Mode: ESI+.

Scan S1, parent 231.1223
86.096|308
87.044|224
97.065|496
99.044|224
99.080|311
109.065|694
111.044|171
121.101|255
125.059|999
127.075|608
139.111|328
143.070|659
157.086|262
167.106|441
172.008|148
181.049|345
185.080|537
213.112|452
Precursor loses H2O to 213.112, C2H6O to 185.080, CH2O2 + H2O to 167.106, C5H8O4 to 99.080. Small ions: 157.086 C8H13O3+, 143.070 C7H11O3+, 139.111 C9H15O+, 127.075 C7H11O2+, 125.059 C7H9O2+, 121.101 C9H13+, 111.044 C6H7O2+, 109.065 C7H9O+, 99.080 C6H11O+, 99.044 C5H7O2+, 97.065 C6H9O+, 87.044 C4H7O2+, 86.096 C5H12N+. RT = 2.0 min

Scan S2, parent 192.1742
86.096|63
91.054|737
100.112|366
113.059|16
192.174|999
[M]+ of C13H22N; a weak lead is Benzyl-triethylammonium, CC[N+](CC)(CC)Cc1ccccc1 or something close to it. Confidence 0.68. RT = 2.1 min.
Assigned peaks: 192.174: C13H22N+ precursor; 100.112: C6H14N+; 91.054: C7H7+; 86.096: C5H12N+
Structure candidates for C13H22N [M]+, most likely first: Benzyl-triethylammonium, CC[N+](CC)(CC)Cc1ccccc1, p=0.47; none of these, p=0.53

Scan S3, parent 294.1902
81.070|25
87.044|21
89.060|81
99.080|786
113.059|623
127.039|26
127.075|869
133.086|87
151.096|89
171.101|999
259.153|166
Likely formula C13H24O6 ([M+NH4]+, ion C13H28NO6+). Confidence 0.99. RT = 2.3 min.
Assigned peaks: 259.153: C13H23O5+; 151.096: C6H15O4+; 133.086: C6H13O3+; 127.075: C7H11O2+; 113.059: C6H9O2+; 99.080: C6H11O+; 89.060: C4H9O2+
Structure candidates for C13H24O6 [M+NH4]+, most likely first: CC(=O)CCCCC(=O)OCCOCCOCCO (in silico), p=0.17; none of these, p=0.83

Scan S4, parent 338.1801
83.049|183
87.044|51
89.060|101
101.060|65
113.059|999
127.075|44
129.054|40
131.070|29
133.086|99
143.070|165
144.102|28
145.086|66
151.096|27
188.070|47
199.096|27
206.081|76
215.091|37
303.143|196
Ion formula probably C14H28NO8+. This ion alone may not settle the call. Confidence 0.89. RT = 2.4 min.
Assigned peaks: 303.143: C14H23O7+; 206.081: C11H12NO3+; 145.086: C7H13O3+; 143.070: C7H11O3+; 133.086: C6H13O3+; 129.054: C6H9O3+; 127.075: C7H11O2+; 113.059: C6H9O2+; 101.060: C5H9O2+; 89.060: C4H9O2+; 87.044: C4H7O2+; 83.049: C5H7O+

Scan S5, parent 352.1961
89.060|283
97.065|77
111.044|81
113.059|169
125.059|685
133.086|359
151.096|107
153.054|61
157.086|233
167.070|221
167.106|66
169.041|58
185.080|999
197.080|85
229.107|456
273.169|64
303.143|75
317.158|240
Tentative formulas, best first: C15H30NO8+ (86% of fragment height). Precursor loses H2O + NH3 to 317.158. Small ions: 157.086 C8H13O3+, 151.096 C6H15O4+, 133.086 C6H13O3+, 125.059 C7H9O2+, 113.059 C6H9O2+, 111.044 C6H7O2+, 97.065 C6H9O+, 89.060 C4H9O2+. RT = 2.4 min

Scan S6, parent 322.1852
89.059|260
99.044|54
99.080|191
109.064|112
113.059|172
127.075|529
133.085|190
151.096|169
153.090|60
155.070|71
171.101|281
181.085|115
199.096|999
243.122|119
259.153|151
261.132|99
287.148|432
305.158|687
Likely formula C14H24O7 ([M+NH4]+, ion C14H28NO7+). Confidence 0.90. RT = 2.4 min.
Assigned peaks: 305.158: C14H25O7+; 287.148: C14H23O6+; 261.132: C12H21O6+; 259.153: C13H23O5+; 243.122: C12H19O5+; 171.101: C9H15O3+; 155.070: C8H11O3+; 153.090: C9H13O2+; 151.096: C6H15O4+; 133.085: C6H13O3+; 127.075: C7H11O2+; 113.059: C6H9O2+; 109.064: C7H9O+; 99.080: C6H11O+; 99.044: C5H7O2+; 89.059: C4H9O2+

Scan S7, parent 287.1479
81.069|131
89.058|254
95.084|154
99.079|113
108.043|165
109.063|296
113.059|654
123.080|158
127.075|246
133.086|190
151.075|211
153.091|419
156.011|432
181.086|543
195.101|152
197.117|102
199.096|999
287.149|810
Ion formula probably C14H23O6+. The call may need more than this one scan. Confidence 0.61. RT = 2.5 min.
Assigned peaks: 287.149: C14H23O6+ precursor; 199.096: C10H15O4+; 197.117: C11H17O3+; 195.101: C11H15O3+; 181.086: C10H13O3+; 153.091: C9H13O2+; 151.075: C9H11O2+; 133.086: C6H13O3+; 127.075: C7H11O2+; 123.080: C8H11O+; 113.059: C6H9O2+
Structure candidates for C14H22O6 [M+H]+, most likely first: C=C(C)C(=O)OCCOCCOCCOC(=O)C(=C)C, p=0.37; none of these, p=0.63

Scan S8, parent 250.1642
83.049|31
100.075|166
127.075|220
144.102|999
Likely formula C11H23NO5 ([M+H]+, ion C11H24NO5+). Confidence 0.85. RT = 2.5 min.
Assigned peaks: 144.102: C7H14NO2+; 127.075: C7H11O2+; 100.075: C5H10NO+
Structure candidates for C11H23NO5 [M+H]+, most likely first: 2-[2-(2-hydroxyethoxy)ethoxy]ethyl 5-aminopentanoate, NCCCCC(=O)OCCOCCOCCO, p=0.48; none of these, p=0.52

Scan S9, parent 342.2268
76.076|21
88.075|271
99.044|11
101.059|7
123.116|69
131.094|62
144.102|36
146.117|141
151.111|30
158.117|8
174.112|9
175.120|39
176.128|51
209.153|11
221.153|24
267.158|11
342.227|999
Ion formula probably C18H32NO5+. This ion alone may not settle the call. Confidence 0.63. RT = 2.5 min.
Assigned peaks: 342.227: C18H32NO5+ precursor; 221.153: C14H21O2+; 176.128: C8H18NO3+; 151.111: C10H15O+; 146.117: C7H16NO2+; 144.102: C7H14NO2+; 123.116: C9H15+; 99.044: C5H7O2+; 88.075: C4H10NO+; 76.076: C3H10NO+

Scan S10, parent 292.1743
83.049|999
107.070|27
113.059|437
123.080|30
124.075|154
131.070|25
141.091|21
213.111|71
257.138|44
Ion formula probably C13H26NO6+. Confidence 0.61. RT = 2.5 min.
Assigned peaks: 257.138: C13H21O5+; 213.111: C11H17O4+; 124.075: C7H10NO+; 113.059: C6H9O2+; 83.049: C5H7O+
Structure candidates for C13H22O6 [M+NH4]+, most likely first: ascr#7, CC(CCC=CC(=O)O)OC1OC(C)C(O)CC1O, p=0.26; none of these, p=0.74

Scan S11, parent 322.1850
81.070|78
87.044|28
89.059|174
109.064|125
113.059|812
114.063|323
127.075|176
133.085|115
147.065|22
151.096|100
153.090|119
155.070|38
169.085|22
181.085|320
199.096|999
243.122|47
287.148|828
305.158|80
Likely formula C14H24O7 ([M+NH4]+, ion C14H28NO7+). Confidence 0.82. RT = 2.5 min.
Assigned peaks: 305.158: C14H25O7+; 287.148: C14H23O6+; 243.122: C12H19O5+; 153.090: C9H13O2+; 151.096: C6H15O4+; 133.085: C6H13O3+; 127.075: C7H11O2+; 113.059: C6H9O2+; 109.064: C7H9O+; 89.059: C4H9O2+; 81.070: C6H9+

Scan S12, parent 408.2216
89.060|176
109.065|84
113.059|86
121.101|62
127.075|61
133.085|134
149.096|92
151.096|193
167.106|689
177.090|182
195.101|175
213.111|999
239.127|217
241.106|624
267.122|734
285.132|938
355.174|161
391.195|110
Likely formula C18H30O9 ([M+NH4]+, ion C18H34NO9+). A better scan would help confirm this. Confidence 0.77. RT = 2.6 min.
Assigned peaks: 391.195: C18H31O9+; 355.174: C18H27O7+; 213.111: C11H17O4+; 195.101: C11H15O3+; 177.090: C11H13O2+; 167.106: C10H15O2+; 151.096: C6H15O4+; 149.096: C10H13O+; 133.085: C6H13O3+; 127.075: C7H11O2+; 121.101: C9H13+; 113.059: C6H9O2+; 109.065: C7H9O+; 89.060: C4H9O2+

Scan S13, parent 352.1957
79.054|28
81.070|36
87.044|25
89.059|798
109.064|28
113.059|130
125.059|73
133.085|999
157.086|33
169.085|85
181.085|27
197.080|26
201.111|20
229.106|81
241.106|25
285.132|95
Tentative formulas, best first: C15H30NO8+ (92% of fragment height). Top candidate: [M+NH4]+ of C15H26O8. Under C15H30NO8+: fragment formulas: 285.132 C14H21O6+, 169.085 C9H13O3+, 133.085 C6H13O3+, 125.059 C7H9O2+, 113.059 C6H9O2+, 89.059 C4H9O2+. RT = 2.6 min

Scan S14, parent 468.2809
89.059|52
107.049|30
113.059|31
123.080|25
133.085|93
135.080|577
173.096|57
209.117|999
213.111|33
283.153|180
Small ions: 135.080 C9H11O+, 133.085 C6H13O3+, 89.059 C4H9O2+. RT = 3.1 min

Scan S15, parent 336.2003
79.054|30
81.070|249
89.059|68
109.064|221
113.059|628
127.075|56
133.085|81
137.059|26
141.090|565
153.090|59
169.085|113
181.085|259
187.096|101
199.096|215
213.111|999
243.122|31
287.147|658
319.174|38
Ion formula probably C15H30NO7+. Confidence 0.51. RT = 3.1 min.
Assigned peaks: 287.147: C14H23O6+; 187.096: C9H15O4+; 181.085: C10H13O3+; 169.085: C9H13O3+; 153.090: C9H13O2+; 141.090: C8H13O2+; 133.085: C6H13O3+; 127.075: C7H11O2+; 113.059: C6H9O2+; 109.064: C7H9O+; 89.059: C4H9O2+; 81.070: C6H9+

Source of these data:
Source: Homo sapiens
Instrument: Q Exactive
Preparation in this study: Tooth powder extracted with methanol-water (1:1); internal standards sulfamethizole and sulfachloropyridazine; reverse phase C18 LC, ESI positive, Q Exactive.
Clinical group: no disease reported
Extract: methanol-water (1:1)
Material: tooth powder
Method: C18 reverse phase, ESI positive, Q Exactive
Dataset: phase2 1000 teeth
